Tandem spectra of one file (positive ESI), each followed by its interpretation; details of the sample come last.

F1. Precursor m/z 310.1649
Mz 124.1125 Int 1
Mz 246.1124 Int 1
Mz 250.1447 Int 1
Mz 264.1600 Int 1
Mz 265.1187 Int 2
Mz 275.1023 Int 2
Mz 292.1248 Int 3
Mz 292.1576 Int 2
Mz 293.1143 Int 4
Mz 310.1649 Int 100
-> Tentative composition C16H24NO5+. Another ion of the same compound would help confirm this. tR 1.2 min.

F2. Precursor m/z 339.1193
Mz 275.1027 Int 10 [C14H15N2O4+ (CH2O2 + H2O lost)]
Mz 277.1183 Int 11 [C14H17N2O4+ (CH2O3 lost)]
Mz 279.0977 Int 9 [C13H15N2O5+ (C2H4O2 lost)]
Mz 293.1137 Int 14 [C14H17N2O5+ (CH2O2 lost)]
Mz 303.0968 Int 10 [C15H15N2O5+ (2 H2O lost)]
Mz 321.0715 Int 5
Mz 321.1086 Int 40 [C15H17N2O6+ (H2O lost)]
Mz 321.1449 Int 14
Mz 322.0940 Int 8
Mz 339.1192 Int 100 [precursor]
-> C15H19N2O7+; most likely C15H18N2O7 as [M+H]+. No structure assigned. (p = 0.84). tR 1.2 min.

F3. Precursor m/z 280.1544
Mz 216.1388 Int 1 [C14H18NO+ (CH2O2 + H2O lost)]
Mz 220.0975 Int 1 [C12H14NO3+ (C3H8O lost)]
Mz 220.1344 Int 1
Mz 234.1136 Int 2 [C13H16NO3+ (C2H6O lost)]
Mz 244.1340 Int 1 [C15H18NO2+ (2 H2O lost)]
Mz 262.0715 Int 2
Mz 262.1065 Int 4
Mz 262.1443 Int 2 [C15H20NO3+ (H2O lost)]
Mz 263.1047 Int 1
Mz 280.1549 Int 100 [precursor]
-> Composition C15H22NO4+; not identified further. (p = 0.95). tR 1.2 min.

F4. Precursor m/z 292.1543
Mz 228.1021 Int 2 [C14H14NO2+ (C2H8O2 lost)]
Mz 230.1175 Int 1 [C14H16NO2+ (C2H6O2 lost)]
Mz 246.1129 Int 1 [C14H16NO3+ (C2H6O lost)]
Mz 246.1497 Int 1 [C15H20NO2+ (CH2O2 lost)]
Mz 247.1092 Int 1
Mz 256.1339 Int 1 [C16H18NO2+ (2 H2O lost)]
Mz 274.1087 Int 3
Mz 274.1492 Int 1
Mz 275.1044 Int 1
Mz 292.1549 Int 100 [precursor]
-> C16H22NO4+; most likely C16H21NO4 as [M+H]+. No structure assigned. (p = 0.78). tR 1.2 min.
Chance of each structure for C16H21NO4 [M+H]+: 4-cyano-4-(3,4-dimethoxyphenyl)-5-methylhexanoic acid, COc1ccc(C(C#N)(CCC(=O)O)C(C)C)cc1OC (38%) | other (62%)

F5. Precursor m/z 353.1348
Mz 289.1174 Int 6 [C15H17N2O4+ (CH2O2 + H2O lost)]
Mz 307.0926 Int 3 [C14H15N2O6+ (C2H6O lost)]
Mz 307.1260 Int 5
Mz 309.1443 Int 6 [C15H21N2O5+ (CO2 lost)]
Mz 317.1114 Int 6
Mz 335.0853 Int 12
Mz 335.1249 Int 32 [C16H19N2O6+ (H2O lost)]
Mz 335.1611 Int 5
Mz 336.1156 Int 10
Mz 353.1361 Int 100 [precursor]
-> Tentative composition C16H21N2O7+. This scan alone may not settle the call. (p = 0.83). tR 1.2 min.

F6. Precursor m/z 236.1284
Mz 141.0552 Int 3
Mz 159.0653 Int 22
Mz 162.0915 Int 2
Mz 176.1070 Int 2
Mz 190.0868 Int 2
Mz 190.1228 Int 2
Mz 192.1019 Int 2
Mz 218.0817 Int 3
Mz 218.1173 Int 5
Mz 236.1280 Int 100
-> Tentative composition C13H18NO3+. tR 1.3 min.

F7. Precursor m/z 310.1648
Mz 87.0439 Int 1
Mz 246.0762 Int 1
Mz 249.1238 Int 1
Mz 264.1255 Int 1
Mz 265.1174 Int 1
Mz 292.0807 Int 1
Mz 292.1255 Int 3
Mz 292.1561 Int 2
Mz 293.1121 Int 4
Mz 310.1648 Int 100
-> Tentative composition C16H24NO5+. tR 1.3 min.

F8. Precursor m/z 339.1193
Mz 275.1024 Int 12 [C14H15N2O4+ (CH2O2 + H2O lost)]
Mz 277.1175 Int 8 [C14H17N2O4+ (CH2O3 lost)]
Mz 279.0963 Int 4 [C13H15N2O5+ (C2H4O2 lost)]
Mz 293.1129 Int 15 [C14H17N2O5+ (CH2O2 lost)]
Mz 303.0975 Int 9 [C15H15N2O5+ (2 H2O lost)]
Mz 321.1086 Int 43 [C15H17N2O6+ (H2O lost)]
Mz 321.1449 Int 18
Mz 322.0940 Int 15
Mz 322.1359 Int 9
Mz 339.1188 Int 100 [precursor]
-> C15H19N2O7+; most likely C15H18N2O7 as [M+H]+. No structure assigned. (p = 0.84). tR 1.3 min.

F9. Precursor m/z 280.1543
Mz 194.1183 Int 1 [C11H16NO2+ (C4H6O2 lost)]
Mz 212.0910 Int 1 [C10H14NO4+ (C5H8 lost)]
Mz 216.1383 Int 1 [C14H18NO+ (CH2O2 + H2O lost)]
Mz 220.0975 Int 1 [C12H14NO3+ (C3H8O lost)]
Mz 220.1347 Int 1
Mz 234.1492 Int 2 [C14H20NO2+ (CH2O2 lost)]
Mz 262.0698 Int 1
Mz 262.1047 Int 3
Mz 262.1451 Int 1
Mz 280.1549 Int 100 [precursor]
-> Composition C15H22NO4+; not identified further. (p = 0.93). tR 1.3 min.

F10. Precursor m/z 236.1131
Mz 117.0548 Int 6 [C5H9O3+ (C4H9NO3 lost)]
Mz 141.0547 Int 9 [C7H9O3+ (C2H9NO3 lost)]
Mz 159.0654 Int 100 [C7H11O4+ (C2H7NO2 lost)]
Mz 162.0911 Int 6
Mz 176.1071 Int 8
Mz 190.0865 Int 9
Mz 190.1235 Int 9
Mz 192.1024 Int 7
Mz 218.0808 Int 15
Mz 218.1180 Int 25
-> [M+NH4]+ of C9H14O6, probably triacetin, CC(=O)OCC(COC(C)=O)OC(C)=O. (p = 0.78). tR 1.3 min.
Chance of each structure for C9H14O6 [M+NH4]+: triacetin, CC(=O)OCC(COC(C)=O)OC(C)=O (78%) | 1,1-diacetyloxypropan-2-yl acetate, CC(=O)OC(C)C(OC(C)=O)OC(C)=O (4%) | other (18%)

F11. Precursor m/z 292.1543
Mz 98.0604 Int 1 [C5H8NO+ (C11H14O3 lost)]
Mz 110.0602 Int 1 [C6H8NO+ (C10H14O3 lost)]
Mz 192.1390 Int 2 [C12H18NO+ (C4H4O3 lost)]
Mz 230.1183 Int 2 [C14H16NO2+ (C2H6O2 lost)]
Mz 232.0975 Int 1 [C13H14NO3+ (C3H8O lost)]
Mz 232.1348 Int 1
Mz 260.1486 Int 2
Mz 274.1117 Int 3
Mz 274.1456 Int 1
Mz 292.1552 Int 100 [precursor]
-> C16H22NO4+; most likely C16H21NO4 as [M+H]+. No structure assigned. (p = 0.79). tR 1.3 min.
Chance of each structure for C16H21NO4 [M+H]+: Obscurolide A4, COCc1ccc(NC2CC(=O)OC2C=CC(C)O)cc1 (13%) | 4-cyano-4-(3,4-dimethoxyphenyl)-5-methylhexanoic acid, COc1ccc(C(C#N)(CCC(=O)O)C(C)C)cc1OC (4%) | OC1(c2cccc(C3OCCO3)c2)CC2COCC(C1)N2 (3%) | other (80%)

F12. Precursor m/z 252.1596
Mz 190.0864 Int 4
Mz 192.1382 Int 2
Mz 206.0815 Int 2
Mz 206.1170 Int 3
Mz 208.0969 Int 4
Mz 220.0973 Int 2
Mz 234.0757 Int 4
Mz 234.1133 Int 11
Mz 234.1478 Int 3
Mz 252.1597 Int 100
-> Tentative composition C14H22NO3+. tR 1.4 min.

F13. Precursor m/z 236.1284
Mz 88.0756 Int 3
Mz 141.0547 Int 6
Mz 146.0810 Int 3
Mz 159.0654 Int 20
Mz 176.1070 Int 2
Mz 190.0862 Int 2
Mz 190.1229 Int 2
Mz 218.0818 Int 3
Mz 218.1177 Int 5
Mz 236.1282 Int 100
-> Tentative composition C13H18NO3+. tR 1.4 min.

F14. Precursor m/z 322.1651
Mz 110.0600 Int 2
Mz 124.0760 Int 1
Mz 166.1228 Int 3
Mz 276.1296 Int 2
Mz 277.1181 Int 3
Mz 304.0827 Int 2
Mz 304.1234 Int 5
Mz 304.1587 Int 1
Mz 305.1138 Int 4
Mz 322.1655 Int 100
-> Tentative composition C17H24NO5+. This scan alone may not settle the call. tR 1.4 min.

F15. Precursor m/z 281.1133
Mz 123.0792 Int 7
Mz 195.0767 Int 8 [C9H11N2O3+ (C4H6O2 lost)]
Mz 217.0984 Int 7
Mz 219.1138 Int 9 [C12H15N2O2+ (CH2O3 lost)]
Mz 235.1073 Int 7 [C12H15N2O3+ (CH2O2 lost)]
Mz 245.0928 Int 10 [C13H13N2O3+ (2 H2O lost)]
Mz 245.1283 Int 11
Mz 263.1029 Int 39 [C13H15N2O4+ (H2O lost)]
Mz 263.1390 Int 19
Mz 281.1146 Int 100 [precursor]
-> C13H17N2O5+; most likely C13H16N2O5 as [M+H]+. No structure assigned. This scan alone may not settle the call. (p = 0.81). tR 1.4 min.

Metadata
Source given for the study: environmental samples
Instrument: Q Exactive
Material: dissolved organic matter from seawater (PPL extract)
Extract: solid phase extraction (PPL), methanol
Method: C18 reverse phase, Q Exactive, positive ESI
Title: Lab ETNP 2017 and 2018
MassIVE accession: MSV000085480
